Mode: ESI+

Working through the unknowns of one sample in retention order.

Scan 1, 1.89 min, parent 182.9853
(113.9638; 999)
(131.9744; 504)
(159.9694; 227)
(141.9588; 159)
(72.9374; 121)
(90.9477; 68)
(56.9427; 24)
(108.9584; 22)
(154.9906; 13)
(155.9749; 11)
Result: Likely inorganic or metal-containing ion. Estimated probability 0.80.

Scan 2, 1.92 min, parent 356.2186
(356.2188; 999) (C17H30N3O5+ precursor)
(110.0714; 491) (C5H8N3+)
(70.0655; 372) (C4H8N+)
(86.0965; 367) (C5H12N+)
(72.0811; 239) (C4H10N+)
(84.0809; 230) (C5H10N+)
(156.0771; 172) (C6H10N3O2+)
(310.2126; 171) (C16H28N3O3+ (loss of CH2O2))
(136.0762; 135) (C8H10NO+)
(116.0707; 70) (C5H10NO2+)
(129.1025; 63) (C6H13N2O+)
(130.0863; 59) (C6H12NO2+)
(95.0607; 57) (C5H7N2+)
(112.0870; 52) (C5H10N3+)
(74.0603; 51) (C3H8NO+)
(120.0806; 49) (C8H10N+)
(155.0812; 47) (C7H11N2O2+)
(258.1086; 45) (C10H16N3O5+ (loss of C7H14))
Result: Likely formula C17H29N3O5 ([M+H]+, ion C17H30N3O5+). Class: Carboxylic acids and derivatives. This scan alone may not settle the call. Estimated probability 0.77.

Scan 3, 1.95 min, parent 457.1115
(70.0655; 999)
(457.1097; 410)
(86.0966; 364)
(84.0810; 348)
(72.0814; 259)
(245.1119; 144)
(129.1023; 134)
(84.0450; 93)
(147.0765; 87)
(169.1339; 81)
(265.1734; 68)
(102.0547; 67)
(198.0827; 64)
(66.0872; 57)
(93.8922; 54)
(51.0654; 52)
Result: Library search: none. Candidate ion formulas, none certain: C15H25N2O12S+, score 0.10. Low-mass fragments fit 169.1339 C9H17N2O+, 147.0765 C5H11N2O3+, 129.1023 C6H13N2O+, 102.0547 C4H8NO2+, 86.0966 C5H12N+, 84.0810 C5H10N+, 84.0450 C4H6NO+, 72.0814 C4H10N+, 70.0655 C4H8N+. Possible markers: 86.0966 (leucine or isoleucine immonium), 84.0810 (lysine or pipecolate immonium), 70.0655 (proline immonium).

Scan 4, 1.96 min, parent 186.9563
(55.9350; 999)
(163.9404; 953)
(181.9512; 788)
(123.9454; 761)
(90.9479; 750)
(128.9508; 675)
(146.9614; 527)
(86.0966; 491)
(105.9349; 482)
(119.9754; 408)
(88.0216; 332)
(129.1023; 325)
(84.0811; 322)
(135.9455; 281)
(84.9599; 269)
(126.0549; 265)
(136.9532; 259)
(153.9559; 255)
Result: Likely inorganic or metal-containing ion. Estimated probability 0.80.

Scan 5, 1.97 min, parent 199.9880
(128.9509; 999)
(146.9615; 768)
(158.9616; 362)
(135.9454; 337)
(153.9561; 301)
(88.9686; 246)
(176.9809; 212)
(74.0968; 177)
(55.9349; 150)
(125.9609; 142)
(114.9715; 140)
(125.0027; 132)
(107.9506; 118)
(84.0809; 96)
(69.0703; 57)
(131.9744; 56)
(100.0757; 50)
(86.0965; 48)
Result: Likely inorganic or metal-containing ion. Estimated probability 0.80.

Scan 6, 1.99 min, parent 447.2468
(86.0966; 999) (C5H12N+)
(72.0811; 599) (C4H10N+)
(70.0656; 217) (C4H8N+)
(201.1236; 182) (C9H17N2O3+)
(84.0810; 140) (C5H10N+)
(84.0446; 121) (C4H6NO+)
(129.1025; 118) (C6H13N2O+)
(169.0972; 117) (C8H13N2O2+)
(74.0604; 116) (C3H8NO+)
(102.0550; 114) (C4H8NO2+)
(386.1307; 64)
(187.1077; 61) (C8H15N2O3+)
(233.1496; 60) (C10H21N2O4+)
(120.0810; 56) (C8H10N+)
(136.0759; 55) (C8H10NO+)
(215.1395; 55) (C10H19N2O3+)
(116.0707; 52) (C5H10NO2+)
(110.0714; 51) (C5H8N3+)
Result: Likely formula C19H34N4O8 ([M+H]+, ion C19H35N4O8+). Estimated probability 0.81.

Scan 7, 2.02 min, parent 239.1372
(89.0599; 999) (C4H9O2+)
(239.1364; 812) (C10H20N2NaO3+ precursor)
(84.0811; 362) (C5H10N+)
(133.0859; 323) (C6H13O3+)
(86.0965; 250) (C5H12N+)
(193.0860; 155)
(110.0715; 146)
(72.0812; 124) (C4H10N+)
(195.1238; 111)
(149.0599; 82)
(194.0280; 81)
(67.0547; 76) (C5H7+)
(69.0706; 74) (C5H9+)
(206.0081; 74)
(173.0564; 73)
(212.2193; 71)
(66.8823; 70)
(71.0962; 60)
Result: Likely formula C10H20N2O3 ([M+Na]+, ion C10H20N2NaO3+). Class: Carboxylic acids and derivatives. Another ion of the same compound would help confirm this. Estimated probability 0.83.

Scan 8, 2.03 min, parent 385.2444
(215.1395; 999) (C10H19N2O3+)
(70.0655; 843) (C4H8N+)
(164.0707; 331) (C9H10NO2+)
(86.0965; 256) (C5H12N+)
(182.0817; 254) (C9H12NO3+)
(72.0812; 240) (C4H10N+)
(84.0808; 179) (C5H10N+)
(136.0754; 166) (C8H10NO+)
(143.1180; 165) (C7H15N2O+)
(110.0714; 162) (C5H8N3+)
(283.0853; 134)
(169.1336; 104) (C9H17N2O+)
(129.1024; 84) (C6H13N2O+)
(363.0427; 48)
(120.0807; 44) (C8H10N+)
(152.0712; 42) (C8H10NO2+)
(84.0446; 41) (C4H6NO+)
(216.1433; 40)
Result: Best ion formula, uncertain: C18H33N4O5+. Another ion of the same compound would help confirm this. Estimated probability 0.82.

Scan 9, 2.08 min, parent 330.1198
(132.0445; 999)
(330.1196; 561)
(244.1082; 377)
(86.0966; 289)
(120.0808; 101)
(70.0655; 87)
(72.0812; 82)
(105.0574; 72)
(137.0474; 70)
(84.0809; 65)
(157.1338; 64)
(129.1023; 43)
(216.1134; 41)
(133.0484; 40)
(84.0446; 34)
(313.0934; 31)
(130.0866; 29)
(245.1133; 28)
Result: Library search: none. Candidate ion formulas, none certain: C15H16N5O4+, score 0.48. Low-mass fragments fit 157.1338 C8H17N2O+, 120.0808 C8H10N+, 86.0966 C5H12N+, 84.0809 C5H10N+, 72.0812 C4H10N+, 70.0655 C4H8N+. Possible markers: 86.0966 (leucine or isoleucine immonium).

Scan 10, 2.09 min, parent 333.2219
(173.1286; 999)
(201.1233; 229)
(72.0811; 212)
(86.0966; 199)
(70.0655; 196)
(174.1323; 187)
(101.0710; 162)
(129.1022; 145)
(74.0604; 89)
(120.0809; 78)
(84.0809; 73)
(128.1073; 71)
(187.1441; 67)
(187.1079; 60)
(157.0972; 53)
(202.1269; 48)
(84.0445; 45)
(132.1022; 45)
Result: [M+H]+ of C15H29N3O5; a weak lead is Thr-Val-Ile, CCC(C)C(NC(=O)C(NC(=O)C(N)C(C)O)C(C)C)C(=O)O or something close to it. What was isolated is the M+1 isotope of that ion. Estimated probability 0.50.

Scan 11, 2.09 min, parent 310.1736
(310.1745; 999) (C13H25N3NaO4+ precursor)
(146.0272; 637)
(197.0899; 591) (C7H14N2NaO3+)
(86.0966; 200) (C5H12N+)
(84.0810; 183) (C5H10N+)
(211.1059; 157) (C8H16N2NaO3+ (loss of C5H9NO))
(154.0840; 138) (C6H13NNaO2+)
(100.0215; 138)
(70.0655; 129) (C4H8N+)
(129.1020; 93) (C6H13N2O+)
(110.0715; 93) (C5H8N3+)
(72.0811; 85) (C4H10N+)
(136.0758; 73) (C8H10NO+)
(120.0808; 63) (C8H10N+)
(84.0446; 59) (C4H6NO+)
(182.0929; 47) (C8H12N3O2+)
(88.0396; 29) (C3H6NO2+)
(105.0007; 28)
Result: Likely formula C13H25N3O4 ([M+Na]+, ion C13H25N3NaO4+). Estimated probability 0.78.

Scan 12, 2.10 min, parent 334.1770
(70.0655; 999) (C4H8N+)
(86.0966; 761) (C5H12N+)
(129.1023; 313) (C6H13N2O+)
(174.1324; 291)
(141.1024; 280) (C7H13N2O+)
(84.0809; 277) (C5H10N+)
(187.1079; 272) (C8H15N2O3+)
(173.1288; 270) (C8H17N2O2+)
(120.0809; 234) (C8H10N+)
(72.0811; 232) (C4H10N+)
(157.1338; 214) (C8H17N2O+)
(169.0975; 202) (C8H13N2O2+)
(74.0603; 104) (C3H8NO+)
(334.1761; 102) (C17H24N3O4+ precursor)
(150.0583; 101)
(185.1288; 96) (C9H17N2O2+)
(157.0975; 92) (C7H13N2O2+)
(110.0713; 92) (C5H8N3+)
Result: Best ion formula, uncertain: C17H24N3O4+. Estimated probability 0.64.

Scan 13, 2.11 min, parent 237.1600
(237.1604; 999) (C13H21N2O2+ precursor)
(84.0810; 311) (C5H10N+)
(213.9226; 214)
(219.1495; 192) (C13H19N2O+ (loss of H2O))
(86.0967; 139) (C5H12N+)
(107.0493; 116) (C7H7O+)
(72.0811; 71) (C4H10N+)
(120.0809; 61) (C8H10N+)
(70.0656; 52) (C4H8N+)
(129.1026; 43) (C6H13N2O+)
(183.9123; 42)
(172.9417; 38)
(69.0704; 38) (C5H9+)
(160.0784; 34)
(149.0591; 34) (C9H9O2+ (loss of C4H12N2))
(84.9598; 29)
(56.0501; 29) (C3H6N+)
(192.0649; 29)
Result: Likely formula C13H20N2O2 ([M+H]+, ion C13H21N2O2+). Estimated probability 0.83.
Candidates for C13H20N2O2 [M+H]+, with the chance of each: NCCCCCNC(=O)C(O)c1ccccc1 (in silico), p=17%; none of these, p=83%

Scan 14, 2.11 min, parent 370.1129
(370.1123; 999) (C15H17N5NaO5+ precursor)
(86.0966; 906) (C5H12N+)
(70.0655; 539) (C4H8N+)
(72.0811; 515) (C4H10N+)
(84.0810; 400) (C5H10N+)
(110.0714; 346) (C5H8N3+)
(129.1026; 247) (C6H13N2O+)
(215.1392; 244)
(84.0446; 154) (C4H6NO+)
(136.0763; 145) (C8H10NO+)
(74.0602; 87) (C3H8NO+)
(130.0864; 78) (C6H12NO2+)
(164.0710; 75) (C9H10NO2+)
(182.0814; 75) (C9H12NO3+)
(120.0810; 67) (C8H10N+)
(156.0769; 54) (C6H10N3O2+)
(88.0395; 45) (C3H6NO2+)
(87.1000; 45)
Result: Best ion formula, uncertain: C15H17N5NaO5+. Another ion of the same compound would help confirm this. Estimated probability 0.79.

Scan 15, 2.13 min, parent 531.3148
(86.0966; 999) (C5H12N+)
(70.0655; 386) (C4H8N+)
(242.1504; 254) (C11H20N3O3+)
(72.0811; 195) (C4H10N+)
(217.1190; 194)
(173.0922; 173) (C7H13N2O3+)
(131.1181; 168) (C6H15N2O+)
(136.0760; 102) (C8H10NO+)
(145.0971; 93) (C6H13N2O2+)
(225.1238; 87) (C11H17N2O3+)
(84.0446; 82) (C4H6NO+)
(343.1988; 74) (C15H27N4O5+)
(185.1653; 73) (C10H21N2O+)
(118.0864; 66) (C5H12NO2+)
(74.0604; 62) (C3H8NO+)
(84.0811; 59) (C5H10N+)
(187.0714; 36)
(110.0714; 35)
Result: Best ion formula, uncertain: C23H43N6O8+. Estimated probability 0.65.

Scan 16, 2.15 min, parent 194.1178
(194.1178; 999) (C11H16NO2+ precursor)
(135.0441; 567) (C8H7O2+ (loss of C3H9N))
(58.0656; 194) (C3H8N+)
(89.0599; 46)
(133.1013; 28) (C10H13+ (loss of CH3NO2))
(107.0494; 25) (C7H7O+ (loss of C4H9NO))
(84.0810; 19)
(170.9727; 15)
(91.0542; 10)
(136.0480; 10)
(142.9783; 10)
(59.0496; 9)
(149.0599; 9)
(133.0862; 9)
(109.9589; 8)
(147.1171; 7)
(59.0735; 6)
Result: [M]+ of C11H16NO2; best candidate, uncertain: (4-carboxyphenyl)methyl-trimethylazanium, C[N+](C)(C)Cc1ccc(C(=O)O)cc1. Estimated probability 0.56.
Candidates for C11H16NO2 [M]+, with the chance of each: (4-carboxyphenyl)methyl-trimethylazanium, C[N+](C)(C)Cc1ccc(C(=O)O)cc1, p=56%; (3-carboxyphenyl)methyl-trimethylazanium, C[N+](C)(C)Cc1cccc(C(=O)O)c1, p=6%; none of these, p=38%

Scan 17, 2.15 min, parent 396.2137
(187.1443; 999) (C9H19N2O2+)
(86.0966; 485) (C5H12N+)
(215.1394; 221) (C10H19N2O3+)
(70.0655; 206) (C4H8N+)
(101.0711; 137) (C4H9N2O+)
(74.0603; 125) (C3H8NO+)
(136.0761; 106) (C8H10NO+)
(229.1549; 99) (C11H21N2O3+)
(142.1229; 97) (C8H16NO+)
(72.0812; 96) (C4H10N+)
(182.0814; 95) (C9H12NO3+)
(143.1179; 89) (C7H15N2O+)
(84.0808; 89) (C5H10N+)
(129.1024; 70) (C6H13N2O+)
(110.0717; 53) (C5H8N3+)
(84.0447; 52) (C4H6NO+)
(283.1297; 46) (C13H19N2O5+)
(120.0809; 46) (C8H10N+)
Result: Likely formula C19H29N3O6 ([M+H]+, ion C19H30N3O6+). Estimated probability 1.00.
Candidates for C19H29N3O6 [M+H]+, with the chance of each: Thr-Leu-Tyr, CC(C)CC(NC(=O)C(N)C(C)O)C(=O)NC(Cc1ccc(O)cc1)C(=O)O, p=27%; Thr-Ile-Tyr, CCC(C)C(NC(=O)C(N)C(C)O)C(=O)NC(Cc1ccc(O)cc1)C(=O)O, p=11%; none of these, p=62%

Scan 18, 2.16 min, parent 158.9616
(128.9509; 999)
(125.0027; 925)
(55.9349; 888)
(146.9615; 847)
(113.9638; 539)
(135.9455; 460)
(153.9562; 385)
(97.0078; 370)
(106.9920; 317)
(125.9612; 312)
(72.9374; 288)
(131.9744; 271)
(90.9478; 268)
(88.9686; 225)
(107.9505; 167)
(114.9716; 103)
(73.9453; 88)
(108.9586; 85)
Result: Likely inorganic or metal-containing ion. Estimated probability 0.80.

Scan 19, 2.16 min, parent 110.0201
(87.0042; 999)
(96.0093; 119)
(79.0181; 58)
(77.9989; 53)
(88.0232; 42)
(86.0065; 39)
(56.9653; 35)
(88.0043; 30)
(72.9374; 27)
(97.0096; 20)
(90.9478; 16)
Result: Likely magnesium adduct ion: MgC2H4N3O+. Estimated probability 0.92.

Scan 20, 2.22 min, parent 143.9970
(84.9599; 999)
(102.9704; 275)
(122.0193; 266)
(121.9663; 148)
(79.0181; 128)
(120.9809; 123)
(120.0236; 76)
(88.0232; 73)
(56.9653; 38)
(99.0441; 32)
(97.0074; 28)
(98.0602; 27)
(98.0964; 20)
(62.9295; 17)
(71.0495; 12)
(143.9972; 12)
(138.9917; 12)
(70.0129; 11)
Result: Likely inorganic or metal-containing ion. Estimated probability 0.80.

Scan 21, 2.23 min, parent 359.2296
(86.0966; 999) (C5H12N+)
(72.0811; 612) (C4H10N+)
(84.0810; 255) (C5H10N+)
(70.0655; 220) (C4H8N+)
(228.1346; 176) (C10H18N3O3+)
(116.0707; 158) (C5H10NO2+)
(242.1506; 148) (C11H20N3O3+)
(129.1025; 139) (C6H13N2O+)
(183.1124; 98) (C9H15N2O2+)
(84.0446; 94) (C4H6NO+)
(131.1179; 82) (C6H15N2O+)
(169.1333; 80) (C9H17N2O+)
(130.0867; 76) (C6H12NO2+)
(117.1024; 73) (C5H13N2O+)
(217.1369; 73)
(147.1130; 71) (C6H15N2O2+)
(110.0714; 71) (C5H8N3+)
(136.0759; 65) (C8H10NO+)
Result: [M+H]+ of C16H30N4O5; a weak lead is Gln-Val-Leu, CC(C)CC(NC(=O)C(NC(=O)C(N)CCC(N)=O)C(C)C)C(=O)O or something close to it. Estimated probability 0.51.
Candidates for C16H30N4O5 [M+H]+, with the chance of each: Gln-Val-Leu, CC(C)CC(NC(=O)C(NC(=O)C(N)CCC(N)=O)C(C)C)C(=O)O, p=17%; Gln-Val-Ile, CCC(C)C(NC(=O)C(NC(=O)C(N)CCC(N)=O)C(C)C)C(=O)O, p=10%; Gln-Leu-Val, CC(C)CC(NC(=O)C(N)CCC(N)=O)C(=O)NC(C(=O)O)C(C)C, p=5%; none of these, p=68%

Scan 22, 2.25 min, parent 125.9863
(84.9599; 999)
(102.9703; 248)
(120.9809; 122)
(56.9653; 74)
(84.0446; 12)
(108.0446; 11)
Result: Likely calcium adduct ion: CaC3H4NO2+. Estimated probability 0.65.

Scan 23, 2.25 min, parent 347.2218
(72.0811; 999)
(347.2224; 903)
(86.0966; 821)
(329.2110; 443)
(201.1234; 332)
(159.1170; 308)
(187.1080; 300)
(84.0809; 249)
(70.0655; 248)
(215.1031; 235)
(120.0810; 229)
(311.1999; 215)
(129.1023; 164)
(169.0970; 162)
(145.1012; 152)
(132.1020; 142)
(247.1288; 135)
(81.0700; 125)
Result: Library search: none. No formula scored well. Neutral losses: H2O to 329.2110, 2 H2O to 311.1999. Low-mass fragments fit 159.1170 C12H15+, 145.1012 C11H13+, 132.1020 C6H14NO2+, 129.1023 C6H13N2O+, 120.0810 C8H10N+, 86.0966 C5H12N+, 84.0809 C5H10N+, 81.0700 C6H9+, 72.0811 C4H10N+, 70.0655 C4H8N+. Possible markers: 120.0810 (phenylalanine immonium), 86.0966 (leucine or isoleucine immonium), 84.0809 (lysine or pipecolate immonium).

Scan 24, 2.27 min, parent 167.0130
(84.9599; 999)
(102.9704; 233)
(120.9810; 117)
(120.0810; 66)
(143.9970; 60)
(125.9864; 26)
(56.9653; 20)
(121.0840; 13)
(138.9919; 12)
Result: Likely inorganic or metal-containing ion. Estimated probability 0.80.

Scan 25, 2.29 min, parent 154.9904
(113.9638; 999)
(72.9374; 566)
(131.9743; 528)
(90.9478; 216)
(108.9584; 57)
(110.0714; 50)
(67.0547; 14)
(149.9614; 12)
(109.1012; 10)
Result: Likely inorganic or metal-containing ion. Estimated probability 0.80.
